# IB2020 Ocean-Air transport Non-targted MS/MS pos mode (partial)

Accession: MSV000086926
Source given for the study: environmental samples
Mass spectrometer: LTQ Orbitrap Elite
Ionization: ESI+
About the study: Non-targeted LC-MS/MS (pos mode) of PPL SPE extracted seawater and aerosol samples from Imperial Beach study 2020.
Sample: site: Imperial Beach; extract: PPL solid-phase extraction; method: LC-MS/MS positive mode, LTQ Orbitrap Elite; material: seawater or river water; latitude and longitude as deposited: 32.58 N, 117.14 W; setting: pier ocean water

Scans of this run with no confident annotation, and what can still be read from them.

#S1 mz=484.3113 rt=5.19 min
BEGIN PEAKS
(89.059, 4)
(133.085, 5) C6H13O3+
(201.111, 100) C10H17O4+
(245.137, 24) C12H21O5+
(289.163, 26)
(333.189, 11)
(409.173, 5)
(421.240, 8) C20H37O9+
(452.181, 5)
(466.192, 4)
END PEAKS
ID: Tentative composition C22H46NO10+. This scan alone may not settle the call.

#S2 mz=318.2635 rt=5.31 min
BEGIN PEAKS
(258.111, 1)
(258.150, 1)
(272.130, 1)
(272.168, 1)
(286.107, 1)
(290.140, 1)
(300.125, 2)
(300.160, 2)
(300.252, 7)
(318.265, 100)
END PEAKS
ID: Neutral losses: H2O to 300.252. Candidate ion formulas, none certain: C17H36NO4+ (23% of fragment height). If right, neutral C17H35NO4, [M+H]+. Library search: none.

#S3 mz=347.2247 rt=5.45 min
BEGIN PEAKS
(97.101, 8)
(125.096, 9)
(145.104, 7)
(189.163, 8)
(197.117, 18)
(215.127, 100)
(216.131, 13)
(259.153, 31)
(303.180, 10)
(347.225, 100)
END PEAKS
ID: Low-mass fragments fit 125.096 C8H13O+, 97.101 C7H13+. No formula scored well. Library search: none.

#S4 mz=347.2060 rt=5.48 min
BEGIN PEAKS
(125.096, 10) C8H13O+
(197.117, 19) C11H17O3+
(215.127, 100) C11H19O4+
(259.153, 33) C13H23O5+
(287.132, 13)
(301.144, 16)
(303.181, 12)
(315.133, 15)
(329.141, 15)
(329.172, 15)
END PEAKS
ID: Ion C17H31O7+, likely [M+H]+ of C17H30O7; structure open.
Ranked candidates: 1,4,7,10,13-pentaoxacyclodocosane-14,22-dione, O=C1CCCCCCCC(=O)OCCOCCOCCOCCO1 as [M+H]+ (0.35); bis[2-(2-hydroxyethoxy)ethyl] nonanedioate, O=C(CCCCCCCC(=O)OCCOCCO)OCCOCCO as [M+H-H2O]+ (0.05); other (0.60)

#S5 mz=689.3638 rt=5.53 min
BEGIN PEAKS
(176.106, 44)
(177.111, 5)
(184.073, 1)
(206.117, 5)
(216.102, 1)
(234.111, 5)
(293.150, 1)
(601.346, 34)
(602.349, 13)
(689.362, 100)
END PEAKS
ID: Candidate ion formulas, none certain: C36H53N2O11+ (95% of fragment height). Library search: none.

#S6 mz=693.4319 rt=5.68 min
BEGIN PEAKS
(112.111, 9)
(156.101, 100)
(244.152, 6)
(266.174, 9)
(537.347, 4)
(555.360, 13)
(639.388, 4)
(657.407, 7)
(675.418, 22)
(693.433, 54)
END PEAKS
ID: Neutral losses: H2O to 675.418. Low-mass fragments fit 156.101 C8H14NO2+, 112.111 C7H14N+. No formula scored well. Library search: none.

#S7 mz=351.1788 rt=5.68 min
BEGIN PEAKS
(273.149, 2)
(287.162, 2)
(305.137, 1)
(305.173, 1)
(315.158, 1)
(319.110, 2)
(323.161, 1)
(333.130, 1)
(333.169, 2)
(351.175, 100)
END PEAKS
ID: Tentative composition C17H28NaO6+. This scan alone may not settle the call.

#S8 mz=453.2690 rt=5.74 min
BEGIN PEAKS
(89.059, 6) C4H9O2+
(215.127, 100) C11H19O4+
(259.153, 21) C13H23O5+
(303.179, 35) C15H27O6+
(347.206, 8)
(407.178, 4)
(409.183, 4)
(417.190, 4)
(421.146, 5)
(435.156, 5)
END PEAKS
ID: Ion C21H41O10+, likely [M+H]+ of C21H40O10; structure open.

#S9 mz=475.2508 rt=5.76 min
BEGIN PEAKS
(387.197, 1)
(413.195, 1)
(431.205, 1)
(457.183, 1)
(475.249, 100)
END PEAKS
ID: Tentative composition C21H40NaO10+. Another ion of the same compound would help confirm this.

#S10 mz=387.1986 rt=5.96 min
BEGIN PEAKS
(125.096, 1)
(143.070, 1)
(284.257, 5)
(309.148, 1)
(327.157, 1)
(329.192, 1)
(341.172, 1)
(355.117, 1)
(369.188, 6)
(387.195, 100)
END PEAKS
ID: Low-mass fragments fit 143.070 C7H11O3+, 125.096 C8H13O+. No formula scored well. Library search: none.

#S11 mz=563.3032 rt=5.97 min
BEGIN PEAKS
(96.080, 5)
(114.091, 1)
(131.118, 1)
(143.033, 4) C6H7O4+
(161.044, 7) C6H9O5+
(191.107, 2) C12H15O2+
(239.057, 3)
(519.221, 2)
(531.174, 1)
(563.303, 100) C25H48NaO12+ (precursor)
END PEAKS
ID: Ion C25H48NaO12+, likely [M+Na]+ of C25H48O12; structure open. Another ion of the same compound would help confirm this.

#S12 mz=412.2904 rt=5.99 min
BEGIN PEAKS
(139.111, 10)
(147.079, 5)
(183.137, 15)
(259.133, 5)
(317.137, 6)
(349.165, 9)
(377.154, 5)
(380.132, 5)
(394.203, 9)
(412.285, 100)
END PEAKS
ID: Low-mass fragments fit 147.079 C10H11O+, 139.111 C9H15O+. No formula scored well. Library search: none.

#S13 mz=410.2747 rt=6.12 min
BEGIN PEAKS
(154.085, 4) C8H12NO2+
(201.112, 8) C10H17O4+
(215.127, 100) C11H19O4+
(245.137, 6)
(331.206, 5)
(333.190, 14) C16H29O7+
(378.152, 6)
(392.161, 7)
(392.209, 4)
(410.272, 79) C19H40NO8+ (precursor)
END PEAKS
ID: Tentative composition C19H40NO8+. Another ion of the same compound would help confirm this.

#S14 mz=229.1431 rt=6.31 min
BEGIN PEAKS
(97.101, 4) C7H13+
(107.085, 2) C8H11+
(125.096, 9) C8H13O+
(169.100, 2)
(183.116, 2)
(187.111, 2)
(201.090, 2)
(201.127, 3)
(211.111, 2)
(229.141, 100) C12H21O4+ (precursor)
END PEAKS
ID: Tentative composition C12H21O4+.

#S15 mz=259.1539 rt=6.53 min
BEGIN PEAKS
(97.101, 4) C7H13+
(125.096, 10) C8H13O+
(197.117, 5) C11H17O3+
(199.111, 5)
(213.127, 4)
(215.127, 76) C11H19O4+
(217.122, 3)
(231.148, 4)
(241.121, 5)
(259.152, 100) C13H23O5+ (precursor)
END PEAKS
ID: Ion C13H23O5+, likely [M+H]+ of C13H22O5; structure open. This scan alone may not settle the call.
Ranked candidates: 1,4,7-trioxacyclohexadecane-8,16-dione, O=C1CCCCCCCC(=O)OCCOCCO1 as [M+H]+ (0.44); 9-[2-(2-hydroxyethoxy)ethoxy]-9-oxononanoic acid, O=C(O)CCCCCCCC(=O)OCCOCCO as [M+H-H2O]+ (0.04); bis(2-hydroxyethyl) nonanedioate, O=C(CCCCCCCC(=O)OCCO)OCCO as [M+H-H2O]+ (0.03); other (0.49)

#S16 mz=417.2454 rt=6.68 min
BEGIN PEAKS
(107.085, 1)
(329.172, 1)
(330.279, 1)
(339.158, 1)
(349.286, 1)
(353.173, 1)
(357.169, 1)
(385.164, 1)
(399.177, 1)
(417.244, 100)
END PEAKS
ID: Tentative composition C19H38NaO8+. This scan alone may not settle the call.

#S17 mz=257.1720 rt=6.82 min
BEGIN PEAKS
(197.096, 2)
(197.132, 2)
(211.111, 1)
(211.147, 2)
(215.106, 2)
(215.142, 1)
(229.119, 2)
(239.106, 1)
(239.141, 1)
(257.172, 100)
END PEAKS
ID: The ion is C12H26NaO4+. Another ion of the same compound would help confirm this.

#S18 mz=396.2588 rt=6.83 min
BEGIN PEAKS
(96.080, 25)
(117.054, 71) C5H9O3+
(139.112, 24) C9H15O+
(172.096, 17) C8H14NO3+
(183.137, 100) C11H19O2+
(259.132, 13)
(364.174, 27)
(378.135, 14)
(383.998, 38)
(385.000, 31)
END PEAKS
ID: The ion is C18H38NO8+. This scan alone may not settle the call.

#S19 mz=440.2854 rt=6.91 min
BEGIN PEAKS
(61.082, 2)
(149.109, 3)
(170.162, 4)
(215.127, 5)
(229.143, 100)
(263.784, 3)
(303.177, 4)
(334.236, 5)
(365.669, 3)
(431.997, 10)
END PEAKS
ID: Candidate ion formulas, none certain: C20H42NO9+ (34% of fragment height). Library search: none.

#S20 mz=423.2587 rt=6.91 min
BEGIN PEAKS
(89.059, 1)
(125.095, 3)
(133.086, 1)
(215.127, 6) C11H19O4+
(229.143, 100) C12H21O4+
(259.153, 3)
(295.189, 1)
(303.182, 1)
(345.169, 1)
(391.222, 12)
END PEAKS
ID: Tentatively O=C(O)CCCCCCCCC(=O)OCCOCCOCCOCCOCCO or a related isomer (C20H38O9, [M+H]+).
Ranked candidates for C20H38O9 [M+H]+: O=C(O)CCCCCCCCC(=O)OCCOCCOCCOCCOCCO (0.36); other (0.64)

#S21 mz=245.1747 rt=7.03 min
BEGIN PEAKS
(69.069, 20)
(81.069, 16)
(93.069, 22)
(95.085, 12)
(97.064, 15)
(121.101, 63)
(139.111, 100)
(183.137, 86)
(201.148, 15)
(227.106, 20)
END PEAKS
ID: Candidate ion formulas, none certain: C13H25O4+ (73% of fragment height). If right, neutral C13H24O4, [M+H]+. Under C13H25O4+: fragment formulas: 201.148 C11H21O3+, 183.137 C11H19O2+, 139.111 C9H15O+, 121.101 C9H13+, 97.064 C6H9O+, 95.085 C7H11+, 93.069 C7H9+, 81.069 C6H9+, 69.069 C5H9+. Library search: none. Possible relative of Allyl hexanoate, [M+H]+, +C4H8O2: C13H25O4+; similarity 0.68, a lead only.

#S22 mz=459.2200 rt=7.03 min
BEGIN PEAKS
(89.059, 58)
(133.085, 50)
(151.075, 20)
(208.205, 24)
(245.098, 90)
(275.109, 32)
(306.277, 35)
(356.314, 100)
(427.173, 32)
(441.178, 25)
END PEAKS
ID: Low-mass fragments fit 151.075 C9H11O2+, 133.085 C6H13O3+, 89.059 C4H9O2+. Often a marker: 133.085 (polyethylene glycol unit), 89.059 (polyethylene glycol unit); isomers are possible. No formula scored well. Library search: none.

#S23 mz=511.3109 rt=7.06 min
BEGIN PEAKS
(51.926, 2)
(89.060, 4)
(125.096, 2)
(133.086, 5) C6H13O3+
(215.128, 5)
(229.143, 100) C12H21O4+
(301.969, 2)
(381.004, 2)
(417.450, 2)
(430.203, 3)
END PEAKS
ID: Tentative composition C24H47O11+. Another ion of the same compound would help confirm this.

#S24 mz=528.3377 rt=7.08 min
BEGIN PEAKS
(80.098, 3)
(89.059, 4)
(153.893, 3)
(185.022, 4)
(215.126, 6) C11H19O4+
(229.143, 100) C12H21O4+
(231.794, 3)
(260.140, 3)
(394.311, 4)
(528.342, 22) C24H50NO11+ (precursor)
END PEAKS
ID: Tentative composition C24H50NO11+. Another ion of the same compound would help confirm this.

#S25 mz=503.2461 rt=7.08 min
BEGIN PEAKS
(289.124, 1) C11H22NaO7+
(319.135, 12) C12H24NaO8+
(320.139, 1)
(445.239, 2) C20H38NaO9+
(471.219, 1) C21H36NaO10+
(503.244, 100) C22H40NaO11+ (precursor)
END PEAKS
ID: Tentative composition C22H40NaO11+.

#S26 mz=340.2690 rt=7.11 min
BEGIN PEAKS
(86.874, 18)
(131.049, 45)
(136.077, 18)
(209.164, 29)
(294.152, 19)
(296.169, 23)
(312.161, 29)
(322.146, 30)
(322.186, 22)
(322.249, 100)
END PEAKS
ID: The ion is C16H38NO6+. This scan alone may not settle the call.

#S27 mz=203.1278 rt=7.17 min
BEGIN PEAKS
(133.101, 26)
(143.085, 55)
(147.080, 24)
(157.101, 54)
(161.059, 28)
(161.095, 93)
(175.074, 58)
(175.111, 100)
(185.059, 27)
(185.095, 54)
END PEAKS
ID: Tentative composition C10H19O4+. This spectrum alone may not be enough to confirm it.

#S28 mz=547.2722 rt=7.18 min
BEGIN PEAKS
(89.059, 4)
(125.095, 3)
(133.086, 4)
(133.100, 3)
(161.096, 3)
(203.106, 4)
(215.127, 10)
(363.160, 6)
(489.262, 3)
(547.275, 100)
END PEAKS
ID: Low-mass fragments fit 133.100 C10H13+, 133.086 C6H13O3+, 125.095 C8H13O+, 89.059 C4H9O2+. Often a marker: 133.086 (polyethylene glycol unit), 89.059 (polyethylene glycol unit); isomers are possible. No formula scored well. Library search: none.

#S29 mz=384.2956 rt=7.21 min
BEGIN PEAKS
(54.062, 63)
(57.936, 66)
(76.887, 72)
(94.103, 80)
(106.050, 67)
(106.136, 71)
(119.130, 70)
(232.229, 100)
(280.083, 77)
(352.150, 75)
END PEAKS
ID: The ion is C18H42NO7+. This scan alone may not settle the call.

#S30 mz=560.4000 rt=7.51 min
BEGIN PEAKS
(85.100, 34) C6H13+
(89.059, 100) C4H9O2+
(107.070, 9) C4H11O3+
(117.091, 9) C6H13O2+
(129.127, 7) C8H17O+
(133.085, 70) C6H13O3+
(139.111, 10) C9H15O+
(173.153, 13) C10H21O2+
(177.112, 18) C8H17O4+
(184.072, 14) C9H12O4+•
END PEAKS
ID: Tentatively CCCCCCOCCOCCOCCOCCOCCOCCOCCOCCOCCOCCO (C26H54O11, [M+NH4]+).
Ranked candidates for C26H54O11 [M+NH4]+: CCCCCCOCCOCCOCCOCCOCCOCCOCCOCCOCCOCCO (0.51); CCC(C)CCOCCOCCOCCOCCOCCOCCOCCOCCOCCOCCO (in silico) (0.03); other (0.46)

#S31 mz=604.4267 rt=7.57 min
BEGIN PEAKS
(85.101, 11) C6H13+
(89.059, 37) C4H9O2+
(128.070, 21)
(133.085, 32) C6H13O3+
(139.111, 27) C9H15O+
(140.115, 14)
(177.112, 9) C8H17O4+
(183.138, 14) C11H19O2+
(554.377, 10)
(572.392, 100)
END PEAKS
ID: The ion is C28H62NO12+. This scan alone may not settle the call.

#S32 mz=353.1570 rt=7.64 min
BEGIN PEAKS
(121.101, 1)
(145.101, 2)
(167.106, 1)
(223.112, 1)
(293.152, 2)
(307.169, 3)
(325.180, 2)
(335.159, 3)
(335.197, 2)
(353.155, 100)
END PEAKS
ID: Tentative composition C16H26NaO7+. Another ion of the same compound would help confirm this.

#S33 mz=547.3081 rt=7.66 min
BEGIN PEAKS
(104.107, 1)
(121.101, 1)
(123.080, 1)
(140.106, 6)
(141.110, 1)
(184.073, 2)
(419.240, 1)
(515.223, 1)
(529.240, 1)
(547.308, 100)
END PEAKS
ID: Tentative composition C25H48NaO11+. Another ion of the same compound would help confirm this.

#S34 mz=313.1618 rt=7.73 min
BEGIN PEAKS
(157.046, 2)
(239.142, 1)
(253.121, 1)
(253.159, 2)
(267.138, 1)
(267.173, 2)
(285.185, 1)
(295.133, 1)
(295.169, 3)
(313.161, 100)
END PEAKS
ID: No formula scored well. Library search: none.
